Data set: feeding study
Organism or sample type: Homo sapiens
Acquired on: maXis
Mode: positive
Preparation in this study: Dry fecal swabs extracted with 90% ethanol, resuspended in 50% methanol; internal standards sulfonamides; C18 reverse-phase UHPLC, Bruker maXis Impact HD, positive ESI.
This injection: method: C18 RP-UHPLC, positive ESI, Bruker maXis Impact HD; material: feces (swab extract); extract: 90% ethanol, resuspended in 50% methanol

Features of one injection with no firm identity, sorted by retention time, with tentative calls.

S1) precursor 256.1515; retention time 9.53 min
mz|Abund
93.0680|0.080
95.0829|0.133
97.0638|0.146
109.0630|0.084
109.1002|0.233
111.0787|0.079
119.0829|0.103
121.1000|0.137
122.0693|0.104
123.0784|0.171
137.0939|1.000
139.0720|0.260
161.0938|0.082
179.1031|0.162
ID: Tentative formulas, best first: C11H23NNaO4+, score 0.18.

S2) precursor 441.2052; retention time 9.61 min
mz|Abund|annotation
97.0639|0.420|C6H9O+
123.0396|1.000|C5H8NaO2+
123.0786|0.539|
137.0946|0.288|
177.0849|0.281|
179.0654|0.281|
181.0813|0.475|C8H14NaO3+
193.0808|0.422|
195.0974|0.328|C9H16NaO3+
209.0760|0.432|C9H14NaO4+
223.0900|0.276|
237.1073|0.774|C11H18NaO4+
251.1224|0.346|C12H20NaO4+ (C8H14O5 lost)
255.1186|0.341|C11H20NaO5+ (C9H14O4 lost)
ID: C20H34NaO9+; most likely C20H34O9 as [M+Na]+. No structure assigned. This scan alone may not settle the call. Confidence 0.71.

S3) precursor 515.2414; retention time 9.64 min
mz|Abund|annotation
97.0628|0.477|
123.0401|1.000|
123.0785|0.810|
137.0551|0.513|
137.0953|0.390|C9H13O+
139.0723|0.453|
181.0820|0.781|
195.0964|0.442|
197.0767|0.511|
209.0760|0.630|
237.1063|0.694|
251.1227|0.373|
255.1164|0.567|
512.4998|0.359|
ID: Tentative composition C21H35N6O9+. This spectrum alone may not be enough to confirm it. Confidence 0.61.

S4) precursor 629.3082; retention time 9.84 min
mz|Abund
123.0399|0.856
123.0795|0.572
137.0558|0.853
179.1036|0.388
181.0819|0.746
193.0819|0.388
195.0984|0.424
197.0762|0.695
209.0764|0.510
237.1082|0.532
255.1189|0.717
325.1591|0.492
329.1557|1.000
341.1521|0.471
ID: Tentative formulas, best first: C36H46NaO8+, score 0.13.

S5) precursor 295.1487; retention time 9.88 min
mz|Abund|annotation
107.0839|0.159|
109.0989|0.173|
119.0832|0.119|
121.0987|0.213|
123.0403|0.158|C5H8NaO2+ (C9H16O3 lost)
123.0788|0.542|
133.1000|0.119|
137.0953|0.297|C9H13O+ (C5H11NaO4 lost)
179.0656|0.707|C8H12NaO3+ (C6H12O2 lost)
195.0973|0.264|C9H16NaO3+ (C5H8O2 lost)
235.1281|0.169|C12H20NaO3+ (C2H4O2 lost)
237.1067|1.000|C11H18NaO4+ (C3H6O lost)
293.1363|0.126|
295.1512|0.177|precursor
ID: Tentative composition C14H24NaO5+. This scan alone may not settle the call. Confidence 0.60.

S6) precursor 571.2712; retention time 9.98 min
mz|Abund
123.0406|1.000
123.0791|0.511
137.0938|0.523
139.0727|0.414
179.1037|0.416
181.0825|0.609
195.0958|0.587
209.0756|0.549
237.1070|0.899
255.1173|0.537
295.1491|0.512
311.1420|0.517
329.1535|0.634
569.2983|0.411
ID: Tentative formulas, best first: C26H44NaO12+, score 0.10.

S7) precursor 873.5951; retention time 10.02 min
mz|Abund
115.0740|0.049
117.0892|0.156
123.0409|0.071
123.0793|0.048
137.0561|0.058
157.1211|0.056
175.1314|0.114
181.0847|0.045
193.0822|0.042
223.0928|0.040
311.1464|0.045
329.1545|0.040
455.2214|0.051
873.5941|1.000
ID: Unknown.

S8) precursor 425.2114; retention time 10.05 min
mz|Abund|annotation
109.0991|0.444|
121.1004|0.349|C9H13+
123.0407|0.580|C5H8NaO2+
123.0790|0.887|
123.1146|0.359|
124.0848|0.504|
137.0946|0.370|
179.0651|0.382|
181.0814|0.598|C8H14NaO3+
193.0820|0.374|C9H14NaO3+
195.0976|0.633|C9H16NaO3+
237.1078|1.000|C11H18NaO4+ (C9H16O4 lost)
295.1470|0.395|
425.2071|0.344|
ID: C20H34NaO8+; most likely C20H34O8 as [M+Na]+. No structure assigned. This scan alone may not settle the call. Confidence 0.78.

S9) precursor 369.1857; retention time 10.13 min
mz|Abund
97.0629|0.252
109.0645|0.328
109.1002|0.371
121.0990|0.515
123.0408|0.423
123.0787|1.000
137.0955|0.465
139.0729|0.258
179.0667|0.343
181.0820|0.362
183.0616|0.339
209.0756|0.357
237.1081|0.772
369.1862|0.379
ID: Tentative formulas, best first: C17H30NaO7+, score 0.08.

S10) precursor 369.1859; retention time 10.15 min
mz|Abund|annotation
107.0845|0.305|C8H11+
109.0994|0.410|
121.1009|0.365|C9H13+
123.0401|0.376|C5H8NaO2+
123.0793|1.000|
124.0851|0.381|
137.0950|0.446|C9H13O+
179.0655|0.424|C8H12NaO3+ (C9H18O4 lost)
179.1031|0.324|C9H16NaO2+ (C8H14O5 lost)
181.0818|0.453|C8H14NaO3+ (C9H16O4 lost)
183.0605|0.324|C7H12NaO4+ (C10H18O3 lost)
209.0769|0.429|C9H14NaO4+ (C8H16O3 lost)
237.1078|0.759|C11H18NaO4+ (C6H12O3 lost)
367.2057|0.308|
ID: Tentative composition C17H30NaO7+. This spectrum alone may not be enough to confirm it. Confidence 0.56.

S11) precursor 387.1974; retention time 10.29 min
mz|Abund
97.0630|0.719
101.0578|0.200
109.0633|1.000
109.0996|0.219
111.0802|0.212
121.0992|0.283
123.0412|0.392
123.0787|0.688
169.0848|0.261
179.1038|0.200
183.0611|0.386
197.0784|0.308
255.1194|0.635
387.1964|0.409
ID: Tentative formulas, best first: C14H31N2O10+, score 0.12.

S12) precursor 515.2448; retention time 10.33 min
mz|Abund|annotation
97.0644|0.528|C6H9O+
111.0787|0.349|
123.0398|0.785|
123.0794|1.000|
124.0846|0.486|
137.0560|0.336|
137.0944|0.374|
181.0822|0.415|
195.0985|0.291|
197.0765|0.321|
209.0765|0.349|
237.1065|0.315|
255.1179|0.311|
267.1167|0.250|
ID: Tentative composition C21H35N6O9+. This spectrum alone may not be enough to confirm it. Confidence 0.67.

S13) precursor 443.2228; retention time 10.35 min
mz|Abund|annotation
97.0644|0.352|C6H9O+
121.0997|0.406|
123.0396|0.591|C5H8NaO2+
123.0788|1.000|
124.0846|0.833|
137.0556|0.382|C6H10NaO2+
137.0947|0.382|
169.0855|0.330|C9H13O3+
181.0831|0.334|C8H14NaO3+
183.0625|0.321|C7H12NaO4+
195.0986|0.355|C9H16NaO3+
197.0778|0.320|C8H14NaO4+
237.1078|0.430|C11H18NaO4+
295.1485|0.304|C14H24NaO5+ (C6H12O4 lost)
ID: Tentative composition C20H36NaO9+. This scan alone may not settle the call. Confidence 0.72.

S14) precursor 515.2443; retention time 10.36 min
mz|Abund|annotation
111.0785|0.300|
113.0583|0.379|
123.0401|0.577|
123.0794|1.000|
124.0853|0.664|C6H10N3+
137.0565|0.379|
137.0949|0.303|C9H13O+
139.0754|0.366|C8H11O2+
179.1051|0.360|
181.0830|0.473|
197.0759|0.476|
237.1083|0.320|
255.1173|0.461|
256.2616|0.324|
ID: Tentative composition C21H35N6O9+. This spectrum alone may not be enough to confirm it. Confidence 0.54.

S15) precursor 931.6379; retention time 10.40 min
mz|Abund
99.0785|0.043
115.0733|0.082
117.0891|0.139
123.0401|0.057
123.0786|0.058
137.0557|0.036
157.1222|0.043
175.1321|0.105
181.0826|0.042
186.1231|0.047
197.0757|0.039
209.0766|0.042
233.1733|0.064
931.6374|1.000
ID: Not annotated.

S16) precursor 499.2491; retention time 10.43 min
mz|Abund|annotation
97.0640|0.477|C6H9O+
109.0998|0.404|
123.0392|0.537|
123.0794|1.000|
124.0848|0.704|
137.0943|0.362|
139.0747|0.377|C8H11O2+
179.0673|0.407|C8H12NaO3+
181.0816|0.473|C8H14NaO3+
195.0979|0.382|C9H16NaO3+
197.0786|0.393|
223.0934|0.393|
237.1097|0.513|
255.1187|0.401|
ID: Tentative composition C23H40NaO10+. Confidence 0.56.

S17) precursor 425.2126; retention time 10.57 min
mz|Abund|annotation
95.0846|0.256|C7H11+
121.1007|0.240|C9H13+
123.0412|0.279|C5H8NaO2+
123.0799|0.744|
124.0858|1.000|
137.0950|0.350|
165.0905|0.316|C10H13O2+
181.0815|0.277|C8H14NaO3+
195.0996|0.263|
223.0945|0.221|
237.1101|0.446|
293.1331|0.234|C14H22NaO5+ (C6H12O3 lost)
295.1508|0.274|
423.2276|0.249|
ID: Tentative composition C20H34NaO8+. This scan alone may not settle the call. Confidence 0.71.

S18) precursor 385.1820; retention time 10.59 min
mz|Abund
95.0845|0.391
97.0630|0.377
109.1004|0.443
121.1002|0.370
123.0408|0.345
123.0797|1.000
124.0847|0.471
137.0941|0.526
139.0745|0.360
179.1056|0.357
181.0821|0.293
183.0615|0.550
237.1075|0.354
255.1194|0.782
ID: Tentative formulas, best first: C17H30NaO8+, score 0.10.

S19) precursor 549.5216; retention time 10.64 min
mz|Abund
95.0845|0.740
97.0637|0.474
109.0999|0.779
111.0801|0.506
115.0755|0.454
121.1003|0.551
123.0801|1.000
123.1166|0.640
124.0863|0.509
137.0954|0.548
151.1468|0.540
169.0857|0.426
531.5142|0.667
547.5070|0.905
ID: Tentative formulas, best first: C36H69O3+, score 0.89. If C36H69O3+: fragments: 531.5142 C36H67O2+, 169.0857 C9H13O3+, 151.1468 C11H19+, 137.0954 C9H13O+, 123.1166 C9H15+, 121.1003 C9H13+, 115.0755 C6H11O2+, 111.0801 C7H11O+, 109.0999 C8H13+, 97.0637 C6H9O+, 95.0845 C7H11+.

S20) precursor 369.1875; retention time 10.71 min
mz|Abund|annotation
97.0650|0.226|C6H9O+
109.0986|0.202|
111.0788|0.191|
119.0850|0.242|C9H11+
121.1001|0.256|
123.0799|1.000|
124.0850|0.267|
137.0949|0.279|
139.0748|0.181|C8H11O2+
179.0682|0.252|
181.0829|0.158|C8H14NaO3+ (C9H16O4 lost)
183.0617|0.239|C7H12NaO4+ (C10H18O3 lost)
209.0780|0.238|C9H14NaO4+ (C8H16O3 lost)
237.1103|0.313|C11H18NaO4+ (C6H12O3 lost)
ID: C17H30NaO7+; most likely C17H30O7 as [M+Na]+. No structure assigned. This scan alone may not settle the call. Confidence 0.73.

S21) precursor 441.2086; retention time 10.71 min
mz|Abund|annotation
97.0646|0.345|C6H9O+
109.1005|0.355|C8H13+
111.0787|0.336|C7H11O+
121.0999|0.259|C9H13+
123.0408|0.561|
123.0800|1.000|
124.0854|0.914|
139.0747|0.523|C8H11O2+
169.0863|0.285|C9H13O3+
181.0835|0.268|C10H13O3+
195.0993|0.336|C11H15O3+
209.0772|0.353|
237.1092|0.449|C13H17O4+
255.1194|0.311|C13H19O5+ (C9H14O4 lost)
ID: Tentative composition C22H33O9+. This spectrum alone may not be enough to confirm it. Confidence 0.56.

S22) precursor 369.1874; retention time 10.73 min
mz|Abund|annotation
97.0639|0.185|C6H9O+
107.0848|0.249|C8H11+
111.0790|0.179|
123.0408|0.176|C5H8NaO2+
123.0801|1.000|
124.0858|0.376|
135.1155|0.206|
137.0939|0.299|C7H14NaO+
139.0737|0.193|
179.0669|0.216|C8H12NaO3+ (C9H18O4 lost)
181.0836|0.178|
183.0609|0.256|C7H12NaO4+ (C10H18O3 lost)
209.0778|0.185|C9H14NaO4+ (C8H16O3 lost)
237.1086|0.477|C11H18NaO4+ (C6H12O3 lost)
ID: C17H30NaO7+; most likely C17H30O7 as [M+Na]+. No structure assigned. This scan alone may not settle the call. Confidence 0.74.

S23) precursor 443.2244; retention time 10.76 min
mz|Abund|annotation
95.0852|0.489|C7H11+
97.0635|0.553|
99.0438|0.304|C5H7O2+
109.1003|0.354|C8H13+
113.0592|0.359|C6H9O2+
121.0993|0.369|
123.0406|0.608|C5H8NaO2+
123.0803|1.000|
124.0860|0.930|
137.0945|0.384|
139.0748|0.365|C8H11O2+
181.0822|0.330|C8H14NaO3+
209.0777|0.285|C9H14NaO4+
255.1227|0.423|C13H19O5+ (C7H17NaO4 lost)
ID: Tentative composition C20H36NaO9+. This scan alone may not settle the call. Confidence 0.70.

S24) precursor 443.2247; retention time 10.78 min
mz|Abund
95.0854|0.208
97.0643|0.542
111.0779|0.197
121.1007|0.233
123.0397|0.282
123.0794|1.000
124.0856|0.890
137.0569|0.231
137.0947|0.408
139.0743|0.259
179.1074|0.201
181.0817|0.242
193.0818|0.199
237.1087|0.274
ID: Small ions: 95.0854 C7H11+. Tentative formulas, best first: C20H36NaO9+, score 0.15.

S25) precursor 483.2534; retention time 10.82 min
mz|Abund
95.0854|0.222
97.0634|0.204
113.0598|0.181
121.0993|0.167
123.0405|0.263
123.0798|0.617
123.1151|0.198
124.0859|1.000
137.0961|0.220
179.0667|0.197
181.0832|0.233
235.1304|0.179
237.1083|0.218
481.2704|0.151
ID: Not annotated.

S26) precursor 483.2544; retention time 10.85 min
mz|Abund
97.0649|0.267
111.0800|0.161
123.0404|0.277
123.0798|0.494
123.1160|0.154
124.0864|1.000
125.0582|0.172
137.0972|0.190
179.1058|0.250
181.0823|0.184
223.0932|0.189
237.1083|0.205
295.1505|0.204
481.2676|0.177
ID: Small ions: 137.0972 C9H13O+. Tentative formulas, best first: C20H39N2O11+, score 0.13.

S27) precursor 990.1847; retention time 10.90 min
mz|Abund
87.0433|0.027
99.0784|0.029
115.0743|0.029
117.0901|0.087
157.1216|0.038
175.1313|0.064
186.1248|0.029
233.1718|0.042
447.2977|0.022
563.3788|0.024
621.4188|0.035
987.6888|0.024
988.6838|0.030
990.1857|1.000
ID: Small ions: 87.0433 C4H7O2+.

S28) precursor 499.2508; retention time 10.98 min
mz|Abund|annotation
99.0441|0.237|C5H7O2+
101.0587|0.208|C5H9O2+
113.0583|0.206|
123.0406|0.447|C5H8NaO2+
123.0792|1.000|
124.0861|0.932|
137.0574|0.238|C6H10NaO2+
137.0942|0.430|
179.0681|0.223|
179.1042|0.291|C9H16NaO2+
181.0836|0.250|
195.1008|0.282|C11H15O3+
223.0929|0.239|C10H16NaO4+
237.1126|0.237|C13H17O4+
ID: Tentative composition C23H40NaO10+. Confidence 0.56.

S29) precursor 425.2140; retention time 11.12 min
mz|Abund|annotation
95.0845|0.370|
109.1001|0.241|
115.0741|0.189|C6H11O2+
121.0997|0.294|
123.0411|0.226|C5H8NaO2+
123.0791|0.862|
124.0865|1.000|
137.0948|0.274|
139.0746|0.190|C8H11O2+
159.1171|0.207|C12H15+
179.0694|0.253|C10H11O3+
179.1050|0.342|
181.0836|0.226|
237.1105|0.316|
ID: Tentative composition C20H34NaO8+. This spectrum alone may not be enough to confirm it. Confidence 0.68.
